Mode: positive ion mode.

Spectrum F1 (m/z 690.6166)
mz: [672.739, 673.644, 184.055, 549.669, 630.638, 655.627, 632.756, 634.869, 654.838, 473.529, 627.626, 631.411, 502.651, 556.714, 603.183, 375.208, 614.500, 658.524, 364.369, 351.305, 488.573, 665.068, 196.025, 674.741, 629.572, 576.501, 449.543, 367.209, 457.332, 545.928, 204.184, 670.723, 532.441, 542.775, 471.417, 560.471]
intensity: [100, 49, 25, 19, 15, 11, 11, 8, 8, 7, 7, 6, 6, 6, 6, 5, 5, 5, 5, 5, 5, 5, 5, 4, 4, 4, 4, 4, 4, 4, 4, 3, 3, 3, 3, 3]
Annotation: Likely inorganic or metal-containing ion. Elutes at 72.3 min.

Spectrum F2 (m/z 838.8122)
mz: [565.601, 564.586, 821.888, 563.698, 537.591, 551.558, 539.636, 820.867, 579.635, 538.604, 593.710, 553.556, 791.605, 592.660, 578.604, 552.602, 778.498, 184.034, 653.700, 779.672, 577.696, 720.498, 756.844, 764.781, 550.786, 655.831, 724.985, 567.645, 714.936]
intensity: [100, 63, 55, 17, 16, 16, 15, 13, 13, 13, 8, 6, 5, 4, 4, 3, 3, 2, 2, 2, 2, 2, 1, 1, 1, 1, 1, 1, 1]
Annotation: Ion formula probably C53H106NO5+. What was isolated is the M+2 isotope of that ion. Elutes at 72.3 min.

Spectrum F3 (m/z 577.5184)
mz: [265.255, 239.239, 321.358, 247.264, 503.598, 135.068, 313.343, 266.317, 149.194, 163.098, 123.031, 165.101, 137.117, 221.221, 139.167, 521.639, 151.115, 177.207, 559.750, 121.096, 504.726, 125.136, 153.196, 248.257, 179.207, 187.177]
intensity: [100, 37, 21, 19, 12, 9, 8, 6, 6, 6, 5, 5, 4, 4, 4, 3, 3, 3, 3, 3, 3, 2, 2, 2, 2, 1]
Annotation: Ion formula probably C37H69O4+. A better scan would help confirm this. Elutes at 72.4 min.

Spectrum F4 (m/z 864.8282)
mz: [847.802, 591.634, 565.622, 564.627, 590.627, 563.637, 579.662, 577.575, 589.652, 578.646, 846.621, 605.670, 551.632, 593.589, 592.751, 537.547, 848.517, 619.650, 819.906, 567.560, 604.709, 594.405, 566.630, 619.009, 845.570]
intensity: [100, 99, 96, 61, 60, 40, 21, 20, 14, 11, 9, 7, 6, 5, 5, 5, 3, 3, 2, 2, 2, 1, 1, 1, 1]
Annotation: Ion formula probably C55H108NO5+. What was isolated is the M+2 isotope of that ion. Elutes at 72.4 min.

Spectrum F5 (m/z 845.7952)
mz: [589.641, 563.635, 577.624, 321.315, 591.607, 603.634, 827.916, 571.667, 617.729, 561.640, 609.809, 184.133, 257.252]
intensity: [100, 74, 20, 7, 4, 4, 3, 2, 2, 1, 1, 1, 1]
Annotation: Ion formula probably C55H105O5+. A better scan would help confirm this. Elutes at 72.4 min.

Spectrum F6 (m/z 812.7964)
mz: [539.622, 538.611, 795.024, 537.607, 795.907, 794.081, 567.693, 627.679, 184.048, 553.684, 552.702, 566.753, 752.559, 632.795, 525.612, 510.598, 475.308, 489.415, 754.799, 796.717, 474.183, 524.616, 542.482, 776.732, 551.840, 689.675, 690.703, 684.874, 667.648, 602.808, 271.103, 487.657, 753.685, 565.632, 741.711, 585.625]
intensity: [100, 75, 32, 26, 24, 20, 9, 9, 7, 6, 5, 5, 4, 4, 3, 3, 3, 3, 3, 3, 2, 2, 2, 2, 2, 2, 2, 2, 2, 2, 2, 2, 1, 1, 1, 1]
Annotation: Ion formula probably C51H104NO5+. What was isolated is the M+2 isotope of that ion. Elutes at 72.4 min.

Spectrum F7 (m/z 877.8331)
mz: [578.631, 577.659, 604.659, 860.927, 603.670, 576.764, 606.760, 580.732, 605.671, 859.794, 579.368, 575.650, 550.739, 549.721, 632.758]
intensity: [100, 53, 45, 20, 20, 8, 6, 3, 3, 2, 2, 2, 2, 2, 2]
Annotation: Ion formula probably C55H109N2O5+. This ion alone may not settle the call. Elutes at 72.5 min.

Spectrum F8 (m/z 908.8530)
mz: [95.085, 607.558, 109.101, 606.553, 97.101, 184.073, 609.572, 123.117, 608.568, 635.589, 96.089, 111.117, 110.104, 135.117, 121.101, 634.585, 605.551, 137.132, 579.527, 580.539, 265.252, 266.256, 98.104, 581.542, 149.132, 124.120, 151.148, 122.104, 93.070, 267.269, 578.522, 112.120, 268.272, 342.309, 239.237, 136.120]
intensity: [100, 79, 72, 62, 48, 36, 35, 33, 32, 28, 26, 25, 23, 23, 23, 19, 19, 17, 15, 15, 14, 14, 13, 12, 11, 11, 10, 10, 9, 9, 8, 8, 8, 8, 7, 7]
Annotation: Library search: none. No formula scored well. By mass alone: 151.148 C11H19+, 149.132 C11H17+, 137.132 C10H17+, 135.117 C10H15+, 123.117 C9H15+, 121.101 C9H13+, 111.117 C8H15+, 109.101 C8H13+, 97.101 C7H13+, 95.085 C7H11+, 93.070 C7H9+. Elutes at 72.5 min.

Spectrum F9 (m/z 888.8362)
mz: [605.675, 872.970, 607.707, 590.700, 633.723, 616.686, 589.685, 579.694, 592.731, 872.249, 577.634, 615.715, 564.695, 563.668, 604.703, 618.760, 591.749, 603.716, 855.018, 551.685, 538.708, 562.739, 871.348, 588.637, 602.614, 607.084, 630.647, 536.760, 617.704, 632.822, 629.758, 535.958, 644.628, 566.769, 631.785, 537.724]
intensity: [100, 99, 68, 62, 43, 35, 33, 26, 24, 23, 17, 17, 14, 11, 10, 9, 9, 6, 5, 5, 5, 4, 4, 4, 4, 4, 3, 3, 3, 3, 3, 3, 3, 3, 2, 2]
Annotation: Ion formula probably C57H110NO5+. A better scan would help confirm this. Elutes at 72.5 min.

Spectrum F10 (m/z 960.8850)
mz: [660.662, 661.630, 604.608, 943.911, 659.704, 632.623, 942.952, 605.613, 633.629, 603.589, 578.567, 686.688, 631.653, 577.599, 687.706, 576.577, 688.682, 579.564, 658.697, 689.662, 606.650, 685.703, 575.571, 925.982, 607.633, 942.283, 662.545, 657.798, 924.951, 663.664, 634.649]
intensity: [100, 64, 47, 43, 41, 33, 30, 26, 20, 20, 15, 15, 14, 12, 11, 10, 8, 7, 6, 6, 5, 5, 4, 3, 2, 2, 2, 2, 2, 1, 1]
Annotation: Ion formula probably C61H116NO6+. What was isolated is the M+2 isotope of that ion. Elutes at 72.5 min.

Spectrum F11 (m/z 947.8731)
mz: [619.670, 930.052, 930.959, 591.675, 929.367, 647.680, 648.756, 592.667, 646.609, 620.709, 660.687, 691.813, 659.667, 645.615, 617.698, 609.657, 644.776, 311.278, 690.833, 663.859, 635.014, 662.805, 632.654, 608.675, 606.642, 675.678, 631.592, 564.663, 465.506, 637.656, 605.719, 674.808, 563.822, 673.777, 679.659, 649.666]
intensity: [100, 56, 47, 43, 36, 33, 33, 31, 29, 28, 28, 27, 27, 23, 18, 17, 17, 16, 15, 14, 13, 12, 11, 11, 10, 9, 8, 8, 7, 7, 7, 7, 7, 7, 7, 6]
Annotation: Ion formula probably C59H115N2O6+. This ion alone may not settle the call. Elutes at 72.5 min.

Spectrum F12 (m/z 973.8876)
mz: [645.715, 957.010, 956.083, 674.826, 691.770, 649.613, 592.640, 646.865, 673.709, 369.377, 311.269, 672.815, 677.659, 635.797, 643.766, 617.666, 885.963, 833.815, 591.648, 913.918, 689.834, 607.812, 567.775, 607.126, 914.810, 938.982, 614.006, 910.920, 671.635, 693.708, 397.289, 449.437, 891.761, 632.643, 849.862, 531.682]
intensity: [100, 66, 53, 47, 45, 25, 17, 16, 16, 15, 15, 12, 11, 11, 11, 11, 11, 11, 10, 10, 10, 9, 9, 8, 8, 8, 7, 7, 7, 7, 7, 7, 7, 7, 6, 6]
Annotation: Ion formula probably C61H117N2O6+. This ion alone may not settle the call. Elutes at 72.6 min.

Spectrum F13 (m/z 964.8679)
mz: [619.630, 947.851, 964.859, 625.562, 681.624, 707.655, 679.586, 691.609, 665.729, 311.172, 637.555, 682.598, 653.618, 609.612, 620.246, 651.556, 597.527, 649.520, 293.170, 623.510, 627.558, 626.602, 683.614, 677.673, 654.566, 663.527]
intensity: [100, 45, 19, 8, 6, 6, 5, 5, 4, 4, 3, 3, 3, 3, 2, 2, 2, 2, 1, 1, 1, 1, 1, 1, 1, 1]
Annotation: Ion formula probably C63H114NO5+. A better scan would help confirm this. Elutes at 72.6 min.

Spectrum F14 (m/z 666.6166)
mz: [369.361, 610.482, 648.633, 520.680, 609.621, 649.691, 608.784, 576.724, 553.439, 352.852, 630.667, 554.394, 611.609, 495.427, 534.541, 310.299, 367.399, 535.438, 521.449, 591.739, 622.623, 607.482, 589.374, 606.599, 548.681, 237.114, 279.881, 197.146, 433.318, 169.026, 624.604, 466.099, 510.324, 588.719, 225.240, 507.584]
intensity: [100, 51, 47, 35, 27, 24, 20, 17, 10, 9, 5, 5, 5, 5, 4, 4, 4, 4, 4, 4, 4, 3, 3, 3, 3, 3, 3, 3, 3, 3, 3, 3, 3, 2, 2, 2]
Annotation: Ion formula probably C45H80NO2+. A better scan would help confirm this. Elutes at 72.7 min.

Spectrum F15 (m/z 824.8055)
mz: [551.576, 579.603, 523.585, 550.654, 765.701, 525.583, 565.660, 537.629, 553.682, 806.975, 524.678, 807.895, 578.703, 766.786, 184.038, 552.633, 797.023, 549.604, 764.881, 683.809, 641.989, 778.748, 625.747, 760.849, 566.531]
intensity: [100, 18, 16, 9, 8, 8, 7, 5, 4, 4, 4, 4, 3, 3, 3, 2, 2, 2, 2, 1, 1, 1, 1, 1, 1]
ann: ["C37H75O2+", null, null, null, null, null, null, null, null, null, null, null, null, null, null, null, null, null, null, null, null, null, null, null, null]
Annotation: Ion formula probably C52H106NO5+. Elutes at 72.7 min.

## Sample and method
Source: Homo sapiens
Instrument: LTQ Orbitrap Velos
Preparation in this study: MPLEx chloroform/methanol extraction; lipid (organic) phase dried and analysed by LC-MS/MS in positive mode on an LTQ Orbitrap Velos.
Method: lipidomics, positive mode
Treatment: MERS-CoV delta4b mutant infection
Time: 7 hours
Material: Calu-3 2B4 cells
Dataset: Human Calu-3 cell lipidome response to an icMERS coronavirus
